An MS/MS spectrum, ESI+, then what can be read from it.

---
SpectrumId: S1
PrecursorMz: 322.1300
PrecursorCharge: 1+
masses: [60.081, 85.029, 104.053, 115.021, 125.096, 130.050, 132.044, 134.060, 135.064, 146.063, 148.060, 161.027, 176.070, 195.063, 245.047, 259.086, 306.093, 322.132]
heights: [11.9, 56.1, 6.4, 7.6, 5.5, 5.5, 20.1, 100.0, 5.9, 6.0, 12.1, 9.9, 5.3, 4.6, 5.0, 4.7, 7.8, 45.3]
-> Best ion formula, uncertain: C13H24NO6S+. This scan alone may not settle the call. Confidence 0.54. Elutes at 72 s.
Peak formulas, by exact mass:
- 60.081 C3H10N+
- 85.029 C4H5O2+
- 104.053 C4H10NS+
- 115.021 C5H7OS+
- 125.096 C8H13O+ (C5H11NO5S lost)
- 130.050 C5H8NO3+ (C8H16O3S lost)
- 132.044 C8H6NO+ (C5H18O5S lost)
- 134.060 C8H8NO+ (C5H16O5S lost)
- 146.063 C6H12NOS+ (C7H12O5 lost)
- 148.060 C5H10NO4+ (C8H14O2S lost)
- 161.027 C6H9O3S+ (C7H15NO3 lost)
- 176.070 C10H10NO2+ (C3H14O4S lost)
- 245.047 C10H13O5S+ (C3H11NO lost)
- 322.132 C13H24NO6S+ precursor

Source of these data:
Species: Homo sapiens
Mass spectrometer: Q Exactive
Material: urine
Method: C18 positive ESI, Q Exactive
Clinical group: healthy
Extract: methanol
Dataset: Amerindians UrbanizationGradient
Keywords: feces, urine, skin, urban
